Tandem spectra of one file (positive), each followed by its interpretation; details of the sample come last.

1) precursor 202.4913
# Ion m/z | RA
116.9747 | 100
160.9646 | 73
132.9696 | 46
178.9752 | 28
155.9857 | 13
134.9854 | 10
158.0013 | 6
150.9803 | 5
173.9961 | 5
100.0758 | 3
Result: Likely inorganic or metal-containing ion. Retention 14.2 min. Collision energy 35.

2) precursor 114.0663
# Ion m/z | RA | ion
114.0663 | 100 | precursor
44.0495 | 12 | C2H6N+ loss of C2H2N2O
86.0714 | 6 | C3H8N3+ loss of CO
87.0442 | 1 | 
70.0652 | 1 | 
45.0529 | 1 | 
Result: Ion C4H8N3O+, likely [M+H]+ of C4H7N3O; structure open. Retention 14.3 min. Collision energy 35.
Chance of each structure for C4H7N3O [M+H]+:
  0.14 Creatinine, Cn1cc(O)nc1N
  0.86 none of these

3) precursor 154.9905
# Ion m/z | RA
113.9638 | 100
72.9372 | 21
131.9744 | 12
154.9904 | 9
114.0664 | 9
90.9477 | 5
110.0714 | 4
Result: Likely inorganic or metal-containing ion. Retention 14.3 min. Collision energy 35.

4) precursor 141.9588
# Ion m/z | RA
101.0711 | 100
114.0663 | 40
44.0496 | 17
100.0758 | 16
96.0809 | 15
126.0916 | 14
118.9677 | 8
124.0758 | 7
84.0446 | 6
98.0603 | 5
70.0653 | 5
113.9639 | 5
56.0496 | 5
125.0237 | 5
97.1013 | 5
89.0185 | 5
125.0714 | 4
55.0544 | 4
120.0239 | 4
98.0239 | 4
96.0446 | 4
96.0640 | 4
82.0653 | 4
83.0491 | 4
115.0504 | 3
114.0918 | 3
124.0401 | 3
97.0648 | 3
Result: No confident formula. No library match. Retention 14.3 min. Collision energy 35.

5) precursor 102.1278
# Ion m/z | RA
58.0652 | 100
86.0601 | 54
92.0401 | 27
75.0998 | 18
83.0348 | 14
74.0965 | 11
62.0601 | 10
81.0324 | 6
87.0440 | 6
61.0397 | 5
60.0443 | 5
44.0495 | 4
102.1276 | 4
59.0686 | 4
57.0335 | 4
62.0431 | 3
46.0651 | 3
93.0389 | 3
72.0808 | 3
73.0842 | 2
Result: Ion C6H16N+, likely [M+H]+ of C6H15N; structure open. Much of the strong signal is not assigned to this ion. Retention 14.3 min. Collision energy 35.

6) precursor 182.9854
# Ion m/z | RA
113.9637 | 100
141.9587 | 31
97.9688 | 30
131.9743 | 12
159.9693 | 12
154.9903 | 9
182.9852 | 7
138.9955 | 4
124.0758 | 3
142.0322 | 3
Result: Likely inorganic or metal-containing ion. Retention 14.3 min. Collision energy 35.

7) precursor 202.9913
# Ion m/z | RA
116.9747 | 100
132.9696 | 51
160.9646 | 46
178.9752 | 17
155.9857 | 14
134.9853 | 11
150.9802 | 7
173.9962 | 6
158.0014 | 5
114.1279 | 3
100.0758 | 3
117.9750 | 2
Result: Likely inorganic or metal-containing ion. The spectrum may be mixed. Retention 14.3 min. Collision energy 35.

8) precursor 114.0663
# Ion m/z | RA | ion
114.0663 | 100 | precursor
44.0495 | 11 | C2H6N+ loss of C2H2N2O
86.0714 | 6 | C3H8N3+ loss of CO
87.0442 | 1 | 
70.0652 | 1 | 
Result: Ion C4H8N3O+, likely [M+H]+ of C4H7N3O; structure open. Retention 14.3 min. Collision energy 35.
Chance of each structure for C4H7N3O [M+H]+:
  0.12 Creatinine, Cn1cc(O)nc1N
  0.88 none of these

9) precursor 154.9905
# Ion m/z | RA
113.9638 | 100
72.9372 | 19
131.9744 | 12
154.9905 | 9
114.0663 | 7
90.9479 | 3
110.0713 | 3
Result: Likely inorganic or metal-containing ion. Retention 14.3 min. Collision energy 35.

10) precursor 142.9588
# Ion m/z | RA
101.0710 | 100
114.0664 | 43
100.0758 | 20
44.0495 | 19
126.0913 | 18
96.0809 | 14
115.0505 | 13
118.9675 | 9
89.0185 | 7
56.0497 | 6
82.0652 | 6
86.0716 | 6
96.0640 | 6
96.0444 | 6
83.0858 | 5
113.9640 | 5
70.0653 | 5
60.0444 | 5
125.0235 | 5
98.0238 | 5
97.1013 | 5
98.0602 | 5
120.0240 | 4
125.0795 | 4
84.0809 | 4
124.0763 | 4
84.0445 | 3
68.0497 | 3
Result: No confident formula. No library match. The spectrum may be mixed. Retention 14.3 min. Collision energy 35.

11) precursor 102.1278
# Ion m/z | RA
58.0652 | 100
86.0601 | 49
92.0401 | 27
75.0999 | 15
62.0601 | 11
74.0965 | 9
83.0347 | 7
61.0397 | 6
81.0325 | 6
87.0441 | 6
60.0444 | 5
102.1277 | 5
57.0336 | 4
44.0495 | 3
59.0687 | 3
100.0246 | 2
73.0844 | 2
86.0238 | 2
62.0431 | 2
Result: Ion C6H16N+, likely [M+H]+ of C6H15N; structure open. Much of the strong signal is not assigned to this ion. Retention 14.3 min. Collision energy 35.

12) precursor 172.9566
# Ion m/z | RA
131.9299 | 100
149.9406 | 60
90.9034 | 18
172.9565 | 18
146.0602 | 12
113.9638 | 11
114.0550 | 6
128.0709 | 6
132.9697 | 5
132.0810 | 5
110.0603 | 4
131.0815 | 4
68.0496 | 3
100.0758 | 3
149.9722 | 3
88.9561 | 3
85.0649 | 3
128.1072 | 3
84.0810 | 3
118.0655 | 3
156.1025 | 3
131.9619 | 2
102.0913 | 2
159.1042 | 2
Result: Likely inorganic or metal-containing ion. Retention 14.3 min. Collision energy 35.

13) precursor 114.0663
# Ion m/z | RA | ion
114.0663 | 100 | precursor
44.0495 | 12 | C2H6N+ loss of C2H2N2O
86.0714 | 7 | C3H8N3+ loss of CO
87.0442 | 1 | 
70.0651 | 1 | 
72.0445 | 1 | C3H6NO+ loss of CH2N2
Result: Ion C4H8N3O+, likely [M+H]+ of C4H7N3O; structure open. Retention 14.3 min. Collision energy 35.
Chance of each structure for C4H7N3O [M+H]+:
  0.34 Creatinine, Cn1cc(O)nc1N
  0.66 none of these

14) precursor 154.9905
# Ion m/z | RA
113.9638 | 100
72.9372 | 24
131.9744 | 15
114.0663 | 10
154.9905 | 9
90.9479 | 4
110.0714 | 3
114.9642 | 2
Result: Likely inorganic or metal-containing ion. Retention 14.3 min. Collision energy 35.

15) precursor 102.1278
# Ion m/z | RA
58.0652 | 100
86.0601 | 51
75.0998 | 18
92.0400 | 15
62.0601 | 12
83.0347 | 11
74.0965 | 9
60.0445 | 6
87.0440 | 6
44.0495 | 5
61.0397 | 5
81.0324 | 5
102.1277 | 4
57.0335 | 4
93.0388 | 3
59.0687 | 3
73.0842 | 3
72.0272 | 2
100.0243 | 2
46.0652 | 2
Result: Ion C6H16N+, likely [M+H]+ of C6H15N; structure open. Much of the strong signal is not assigned to this ion. Retention 14.3 min. Collision energy 35.

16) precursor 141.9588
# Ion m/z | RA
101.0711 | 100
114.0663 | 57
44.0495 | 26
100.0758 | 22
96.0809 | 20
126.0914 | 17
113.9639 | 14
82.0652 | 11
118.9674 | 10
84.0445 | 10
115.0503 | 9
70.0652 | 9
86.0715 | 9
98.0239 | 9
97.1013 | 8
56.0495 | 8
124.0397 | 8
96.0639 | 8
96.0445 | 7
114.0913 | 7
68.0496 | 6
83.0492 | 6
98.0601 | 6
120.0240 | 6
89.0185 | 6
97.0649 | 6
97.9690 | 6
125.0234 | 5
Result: Neutral losses: CO to 113.9639. No confident formula. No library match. Retention 14.3 min. Collision energy 35.

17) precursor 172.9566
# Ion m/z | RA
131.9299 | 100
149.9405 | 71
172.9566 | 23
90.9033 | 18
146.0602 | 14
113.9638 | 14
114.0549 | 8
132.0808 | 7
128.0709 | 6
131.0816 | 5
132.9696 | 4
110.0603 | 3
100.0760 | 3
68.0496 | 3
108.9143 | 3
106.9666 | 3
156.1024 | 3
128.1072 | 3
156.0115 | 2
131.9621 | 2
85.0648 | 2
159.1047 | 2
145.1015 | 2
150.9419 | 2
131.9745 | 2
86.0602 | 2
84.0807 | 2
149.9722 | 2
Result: No confident formula. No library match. Retention 14.3 min. Collision energy 35.

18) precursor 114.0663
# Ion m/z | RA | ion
114.0662 | 100 | precursor
44.0495 | 13 | C2H6N+ loss of C2H2N2O
86.0713 | 7 | C3H8N3+ loss of CO
87.0441 | 1 | 
70.0651 | 1 | 
72.0445 | 1 | C3H6NO+ loss of CH2N2
Result: Ion C4H8N3O+, likely [M+H]+ of C4H7N3O; structure open. Retention 14.3 min. Collision energy 35.
Chance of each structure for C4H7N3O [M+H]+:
  0.33 Creatinine, Cn1cc(O)nc1N
  0.67 none of these

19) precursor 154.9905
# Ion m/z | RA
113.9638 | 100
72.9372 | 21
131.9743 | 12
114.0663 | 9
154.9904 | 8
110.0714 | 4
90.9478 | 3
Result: Likely inorganic or metal-containing ion. Retention 14.3 min. Collision energy 35.

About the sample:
Mass spectrometer: Thermo Orbitrap Exploris 480
Run type: pooled QC
Sample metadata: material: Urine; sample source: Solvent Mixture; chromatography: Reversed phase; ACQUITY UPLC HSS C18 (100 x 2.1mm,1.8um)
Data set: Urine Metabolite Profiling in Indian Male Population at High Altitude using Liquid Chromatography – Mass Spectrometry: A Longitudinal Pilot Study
